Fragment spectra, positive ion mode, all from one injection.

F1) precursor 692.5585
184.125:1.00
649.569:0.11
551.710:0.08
Tentatively the lipid LPC 30:0 (C38H78NO7P, [M+H]+). This scan alone may not settle the call. Eluted at 54.1 min.

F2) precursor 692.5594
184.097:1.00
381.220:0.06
Best ion formula, uncertain: C38H79NO7P+. Eluted at 55.1 min.
Fragment ions: 184.097 C9H14NO3+

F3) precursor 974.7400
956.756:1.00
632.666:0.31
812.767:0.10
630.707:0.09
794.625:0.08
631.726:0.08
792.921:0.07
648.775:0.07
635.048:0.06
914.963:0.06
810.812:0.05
Best ion formula, uncertain: C54H102NO13+. The selected precursor is its M+2 isotope peak. Eluted at 58.2 min.

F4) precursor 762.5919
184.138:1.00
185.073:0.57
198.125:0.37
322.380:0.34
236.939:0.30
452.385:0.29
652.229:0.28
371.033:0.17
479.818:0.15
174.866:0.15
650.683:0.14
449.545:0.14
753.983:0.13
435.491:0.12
Best ion formula, uncertain: C42H83NO8P+. The selected precursor is its M+2 isotope peak. Eluted at 56.9 min.

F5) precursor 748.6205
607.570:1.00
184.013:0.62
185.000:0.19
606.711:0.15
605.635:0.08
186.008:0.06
Best ion formula, uncertain: C42H87NO7P+. This scan alone may not settle the call. Eluted at 57.7 min.

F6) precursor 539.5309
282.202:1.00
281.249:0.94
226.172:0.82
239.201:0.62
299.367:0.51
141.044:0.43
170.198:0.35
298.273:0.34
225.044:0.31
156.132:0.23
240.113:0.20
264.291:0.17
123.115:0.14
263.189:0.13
Small ions: 141.044 C9H5N2+. Formula: undetermined. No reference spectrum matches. Eluted at 57.3 min.

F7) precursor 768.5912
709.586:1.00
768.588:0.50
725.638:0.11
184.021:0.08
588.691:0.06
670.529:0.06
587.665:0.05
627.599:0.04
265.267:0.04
Best ion formula, uncertain: C44H83NO7P+. This scan alone may not settle the call. Eluted at 59.5 min.

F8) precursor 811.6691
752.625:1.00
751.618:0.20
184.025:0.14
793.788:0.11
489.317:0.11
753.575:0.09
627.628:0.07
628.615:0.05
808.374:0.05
Best ion formula, uncertain: C47H92N2O6P+. This scan alone may not settle the call. Eluted at 57.5 min.

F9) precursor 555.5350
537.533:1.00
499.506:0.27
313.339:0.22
Composition C35H71O4+; not identified further. This scan alone may not settle the call. Much of the strong signal is not assigned to this ion. Eluted at 57.2 min.

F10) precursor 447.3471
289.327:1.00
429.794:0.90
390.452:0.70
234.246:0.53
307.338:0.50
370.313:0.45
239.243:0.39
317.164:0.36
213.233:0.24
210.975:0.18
Best ion formula, uncertain: C28H47O4+. Eluted at 58.7 min.

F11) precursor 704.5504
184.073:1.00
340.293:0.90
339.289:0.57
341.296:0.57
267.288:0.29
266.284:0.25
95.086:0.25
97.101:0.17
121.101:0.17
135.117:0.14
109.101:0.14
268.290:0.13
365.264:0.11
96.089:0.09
Probably PE O-34:2, C39H76NO7P, as [M+H]+. The selected precursor is its M+2 isotope peak. Eluted at 56.3 min.

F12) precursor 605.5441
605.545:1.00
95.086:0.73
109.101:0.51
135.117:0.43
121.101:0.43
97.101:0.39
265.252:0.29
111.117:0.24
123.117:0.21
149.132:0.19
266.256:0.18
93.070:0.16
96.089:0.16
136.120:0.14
Ranked ion formulas (unconfirmed): C38H73N2OS+ (77% of fragment height). If right, neutral C38H72N2OS, [M+H]+. If C38H73N2OS+: peaks explained: 265.252 C18H33O+, 149.132 C11H17+, 135.117 C10H15+, 123.117 C9H15+, 121.101 C9H13+, 111.117 C8H15+, 109.101 C8H13+, 97.101 C7H13+, 95.086 C7H11+, 93.070 C7H9+. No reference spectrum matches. Eluted at 55.2 min.

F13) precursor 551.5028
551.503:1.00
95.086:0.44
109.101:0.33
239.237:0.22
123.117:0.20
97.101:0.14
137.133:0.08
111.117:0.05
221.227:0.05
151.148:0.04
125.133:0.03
Composition C35H67O4+; not identified further. Likely class: Glycerolipids. Eluted at 55.1 min.
Fragment ions: 95.086 C7H11+; 97.101 C7H13+; 109.101 C8H13+; 111.117 C8H15+; 123.117 C9H15+; 125.133 C9H17+; 137.133 C10H17+; 151.148 C11H19+; 221.227 C16H29+; 239.237 C16H31O+; 551.503 C35H67O4+ (precursor)

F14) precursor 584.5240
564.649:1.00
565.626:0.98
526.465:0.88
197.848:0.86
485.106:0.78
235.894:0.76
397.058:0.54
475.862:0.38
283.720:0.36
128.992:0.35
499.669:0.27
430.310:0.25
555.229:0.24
Best ion formula, uncertain: C35H70NO5+. This scan alone may not settle the call. Eluted at 56.9 min.

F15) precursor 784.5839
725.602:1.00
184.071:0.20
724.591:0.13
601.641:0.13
Best ion formula, uncertain: C44H83NO8P+. Much of the strong signal is not assigned to this ion. Eluted at 53.9 min.

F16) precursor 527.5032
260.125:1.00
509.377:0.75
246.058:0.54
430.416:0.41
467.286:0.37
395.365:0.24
Best ion formula, uncertain: C33H67O4+. Another ion of the same compound would help confirm this. Eluted at 59.3 min.

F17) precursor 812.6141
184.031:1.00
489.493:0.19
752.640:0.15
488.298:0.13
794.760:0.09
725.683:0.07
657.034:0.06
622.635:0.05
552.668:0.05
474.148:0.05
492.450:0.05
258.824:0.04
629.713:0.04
Tentatively the lipid PC 36:0 (C44H88NO8P, [M+Na]+). Eluted at 57.1 min.

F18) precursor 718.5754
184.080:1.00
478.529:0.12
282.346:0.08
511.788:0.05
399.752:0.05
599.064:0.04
Best ion formula, uncertain: C40H81NO7P+. This scan alone may not settle the call. Much of the strong signal is not assigned to this ion. Eluted at 56.3 min.

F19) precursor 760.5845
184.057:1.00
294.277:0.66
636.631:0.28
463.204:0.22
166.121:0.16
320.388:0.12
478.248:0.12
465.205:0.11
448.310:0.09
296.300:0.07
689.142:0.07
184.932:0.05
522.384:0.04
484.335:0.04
Composition C42H83NO8P+; not identified further. Eluted at 57.3 min.

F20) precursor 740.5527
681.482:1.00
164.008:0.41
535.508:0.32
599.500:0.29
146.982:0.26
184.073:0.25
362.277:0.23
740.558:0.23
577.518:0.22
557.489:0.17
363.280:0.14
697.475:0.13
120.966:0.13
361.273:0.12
Best ion formula, uncertain: C38H78NO12+. This spectrum alone may not be enough to confirm it. Eluted at 55.4 min.
Possible structures for C38H74O12 [M+NH4]+ (probability): CCCCCCCCC=CCCCCCCCCOCCOCCOCCOCCOCCOCCOCCOCCOCCOCC(=O)O (0.24); other (0.76)
Fragment ions: 184.073 C9H12O4+•; 361.273 C23H37O3+; 535.508 C35H67O3+; 577.518 C37H69O4+; 681.482 C35H69O12+ (loss of C3H9N); 740.558 C38H78NO12+ (precursor)

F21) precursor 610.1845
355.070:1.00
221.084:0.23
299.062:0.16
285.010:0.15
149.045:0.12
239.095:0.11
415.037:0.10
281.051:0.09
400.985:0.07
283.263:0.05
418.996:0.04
Reads as siloxane background ion. Eluted at 58.2 min.

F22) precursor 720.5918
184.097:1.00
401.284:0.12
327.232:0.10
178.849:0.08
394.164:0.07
Best ion formula, uncertain: C40H83NO7P+. Eluted at 59.2 min.
Fragment ions: 184.097 C9H14NO3+; 327.232 C22H31O2+

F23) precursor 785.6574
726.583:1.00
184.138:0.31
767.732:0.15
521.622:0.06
Tentatively the lipid SM 40:2;O2 (C45H89N2O6P, [M+H]+). This scan alone may not settle the call. Eluted at 57.0 min.
Fragment ions: 726.583 C42H81NO6P+ (loss of C3H9N)

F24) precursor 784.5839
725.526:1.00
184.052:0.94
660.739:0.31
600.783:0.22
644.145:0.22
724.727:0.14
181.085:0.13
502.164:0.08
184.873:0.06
Best ion formula, uncertain: C44H83NO8P+. This scan alone may not settle the call. Much of the strong signal is not assigned to this ion. Eluted at 54.9 min.

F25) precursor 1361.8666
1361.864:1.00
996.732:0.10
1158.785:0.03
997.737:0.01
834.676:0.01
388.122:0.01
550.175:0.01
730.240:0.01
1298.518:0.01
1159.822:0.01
Ion C68H126N2NaO23+, likely [M+Na]+ of C68H126N2O23; structure open. Eluted at 59.0 min.
Possible structures for C68H126N2O23 [M+Na]+ (probability): Gb4Cer d18:1/24:0, CCCCCCCCCCCCCC=CC(O)C(COC1OC(CO)C(OC2OC(CO)C(OC3OC(CO)C(O)C(OC4OC(CO)C(O)C(O)C4NC(C)=O)C3O)C(O)C2O)C(O)C1O)NC(=O)CCCCCCCCCCCCCCCCCCCCCCC (0.12); other (0.88)
Fragment ions: 1158.785 C60H113NNaO18+; 1361.864 C68H126N2NaO23+ (precursor)

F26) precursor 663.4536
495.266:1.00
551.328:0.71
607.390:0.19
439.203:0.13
Likely Tris(2,4-di-tert-butylphenyl)phosphate, CC(C)(C)c1ccc(OP(=O)(Oc2ccc(C(C)(C)C)cc2C(C)(C)C)Oc2ccc(C(C)(C)C)cc2C(C)(C)C)c(C(C)(C)C)c1 (C42H63O4P, [M+H]+). Likely class: Organic phosphoric acids and derivatives. Eluted at 57.1 min.
Possible structures for C42H63O4P [M+H]+ (probability): Tris(2,4-di-tert-butylphenyl)phosphate, CC(C)(C)c1ccc(OP(=O)(Oc2ccc(C(C)(C)C)cc2C(C)(C)C)Oc2ccc(C(C)(C)C)cc2C(C)(C)C)c(C(C)(C)C)c1 (0.80); tris(3,5-ditert-butylphenyl) phosphate, CC(C)(C)c1cc(OP(=O)(Oc2cc(C(C)(C)C)cc(C(C)(C)C)c2)Oc2cc(C(C)(C)C)cc(C(C)(C)C)c2)cc(C(C)(C)C)c1 (0.04); other (0.16)
Fragment ions: 439.203 C26H32O4P+; 495.266 C30H40O4P+; 551.328 C34H48O4P+; 607.390 C38H56O4P+ (loss of C4H8)

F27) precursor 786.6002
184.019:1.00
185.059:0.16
Best ion formula, uncertain: C44H85NO8P+. Much of the strong signal is not assigned to this ion. Eluted at 57.1 min.

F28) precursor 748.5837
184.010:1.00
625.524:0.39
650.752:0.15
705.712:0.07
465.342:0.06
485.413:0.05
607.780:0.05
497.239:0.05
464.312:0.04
Best ion formula, uncertain: C41H83NO8P+. This scan alone may not settle the call. Eluted at 55.7 min.

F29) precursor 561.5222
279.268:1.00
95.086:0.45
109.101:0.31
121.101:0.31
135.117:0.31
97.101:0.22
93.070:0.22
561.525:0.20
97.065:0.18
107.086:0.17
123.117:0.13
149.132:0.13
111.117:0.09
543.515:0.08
Ion C37H69O3+, likely [M+H]+ of C37H68O3; structure open. Eluted at 56.4 min.
Fragment ions: 93.070 C7H9+; 95.086 C7H11+; 97.065 C6H9O+; 97.101 C7H13+; 107.086 C8H11+; 109.101 C8H13+; 111.117 C8H15+; 121.101 C9H13+; 123.117 C9H15+; 135.117 C10H15+; 149.132 C11H17+; 279.268 C19H35O+; 543.515 C37H67O2+ (loss of H2O); 561.525 C37H69O3+ (precursor)

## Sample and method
Sample origin: Homo sapiens
Mass spectrometer: LTQ Orbitrap Velos
Strain: Calu-3
Treatment: mock infection
Time: 12 h
Material: cultured lung cells, lipid extract
Method: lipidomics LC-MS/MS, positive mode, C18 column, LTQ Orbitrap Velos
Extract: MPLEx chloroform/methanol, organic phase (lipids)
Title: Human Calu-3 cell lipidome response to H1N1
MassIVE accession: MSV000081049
